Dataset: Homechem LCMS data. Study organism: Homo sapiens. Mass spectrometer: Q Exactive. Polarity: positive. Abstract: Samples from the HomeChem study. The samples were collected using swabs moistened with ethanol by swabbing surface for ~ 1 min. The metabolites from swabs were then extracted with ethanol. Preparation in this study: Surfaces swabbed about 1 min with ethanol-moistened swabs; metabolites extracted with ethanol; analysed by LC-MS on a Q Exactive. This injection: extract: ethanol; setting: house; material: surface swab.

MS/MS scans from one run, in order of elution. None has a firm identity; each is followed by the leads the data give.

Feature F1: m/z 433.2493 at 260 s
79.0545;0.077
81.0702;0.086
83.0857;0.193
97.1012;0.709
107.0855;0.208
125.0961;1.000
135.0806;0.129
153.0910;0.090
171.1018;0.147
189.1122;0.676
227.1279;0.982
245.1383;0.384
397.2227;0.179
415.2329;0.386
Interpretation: Probably not a sample metabolite as such: magnesium adduct ion, MgC18H39N3O5S+. Estimated probability 0.54.

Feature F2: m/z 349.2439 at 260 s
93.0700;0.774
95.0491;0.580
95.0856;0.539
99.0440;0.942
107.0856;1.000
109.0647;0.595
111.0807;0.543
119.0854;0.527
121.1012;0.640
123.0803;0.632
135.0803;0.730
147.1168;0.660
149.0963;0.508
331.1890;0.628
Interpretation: Low-mass fragments fit 149.0963 C10H13O+, 147.1168 C11H15+, 135.0803 C9H11O+, 123.0803 C8H11O+, 121.1012 C9H13+, 119.0854 C9H11+, 111.0807 C7H11O+, 109.0647 C7H9O+, 107.0856 C8H11+, 99.0440 C5H7O2+, 95.0856 C7H11+, 95.0491 C6H7O+, 93.0700 C7H9+.

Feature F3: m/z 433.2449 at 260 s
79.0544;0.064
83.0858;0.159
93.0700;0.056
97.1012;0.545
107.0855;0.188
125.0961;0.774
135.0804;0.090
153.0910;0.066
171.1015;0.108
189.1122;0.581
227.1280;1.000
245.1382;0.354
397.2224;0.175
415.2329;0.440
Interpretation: Probably not a sample metabolite as such: magnesium adduct ion, MgC18H39N3O5S+. Estimated probability 0.54.

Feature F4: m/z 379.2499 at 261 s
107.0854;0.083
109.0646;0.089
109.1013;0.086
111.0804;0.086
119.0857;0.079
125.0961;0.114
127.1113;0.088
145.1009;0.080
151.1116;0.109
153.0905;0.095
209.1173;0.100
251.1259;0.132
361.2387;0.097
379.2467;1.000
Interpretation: C22H35O5+; most likely C22H34O5 as [M+H]+. No structure assigned. Estimated probability 0.79.
Fragment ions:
107.0854: C8H11+
109.0646: C7H9O+
109.1013: C8H13+
111.0804: C7H11O+
119.0857: C9H11+
125.0961: C8H13O+
127.1113: C8H15O+
145.1009: C11H13+
151.1116: C10H15O+
153.0905: C9H13O2+
209.1173: C12H17O3+
361.2387: C22H33O4+ (H2O lost)
379.2467: C22H35O5+ (precursor)

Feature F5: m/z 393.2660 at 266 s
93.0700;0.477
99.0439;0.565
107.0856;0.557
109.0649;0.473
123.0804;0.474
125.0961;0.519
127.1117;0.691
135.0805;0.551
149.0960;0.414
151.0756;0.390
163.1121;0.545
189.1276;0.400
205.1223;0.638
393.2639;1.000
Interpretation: Tentative composition C23H37O5+. Estimated probability 0.78.
Fragment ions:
93.0700: C7H9+
99.0439: C5H7O2+
107.0856: C8H11+
109.0649: C7H9O+
123.0804: C8H11O+
125.0961: C8H13O+
127.1117: C8H15O+
135.0805: C9H11O+
149.0960: C10H13O+
151.0756: C9H11O2+
163.1121: C11H15O+
189.1276: C13H17O+
205.1223: C13H17O2+
393.2639: C23H37O5+ (precursor)

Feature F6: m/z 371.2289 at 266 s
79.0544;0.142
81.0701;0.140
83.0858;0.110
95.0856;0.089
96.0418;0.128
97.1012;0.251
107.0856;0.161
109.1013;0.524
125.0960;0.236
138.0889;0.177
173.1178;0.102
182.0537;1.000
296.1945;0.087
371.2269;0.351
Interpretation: Low-mass fragments fit 125.0960 C8H13O+, 109.1013 C8H13+, 107.0856 C8H11+, 97.1012 C7H13+, 95.0856 C7H11+, 83.0858 C6H11+, 81.0701 C6H9+, 79.0544 C6H7+.

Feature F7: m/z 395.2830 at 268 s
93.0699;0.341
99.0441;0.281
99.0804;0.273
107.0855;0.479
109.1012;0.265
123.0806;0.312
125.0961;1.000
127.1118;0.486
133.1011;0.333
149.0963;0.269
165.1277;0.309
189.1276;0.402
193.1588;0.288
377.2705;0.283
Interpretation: Low-mass fragments fit 165.1277 C11H17O+, 149.0963 C10H13O+, 133.1011 C10H13+, 127.1118 C8H15O+, 125.0961 C8H13O+, 123.0806 C8H11O+, 109.1012 C8H13+, 107.0855 C8H11+, 99.0804 C6H11O+, 99.0441 C5H7O2+, 93.0699 C7H9+. Tentative formulas, best first: C20H43O5S+, score 0.24.

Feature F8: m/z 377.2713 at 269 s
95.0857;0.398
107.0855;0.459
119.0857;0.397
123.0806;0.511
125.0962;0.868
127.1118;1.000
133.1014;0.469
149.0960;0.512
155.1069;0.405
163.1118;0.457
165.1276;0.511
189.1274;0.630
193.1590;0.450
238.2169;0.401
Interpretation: Low-mass fragments fit 165.1276 C11H17O+, 163.1118 C11H15O+, 155.1069 C9H15O2+, 149.0960 C10H13O+, 133.1014 C10H13+, 127.1118 C8H15O+, 125.0962 C8H13O+, 123.0806 C8H11O+, 119.0857 C9H11+, 107.0855 C8H11+, 95.0857 C7H11+. Tentative formulas, best first: C20H41O4S+, score 0.20.
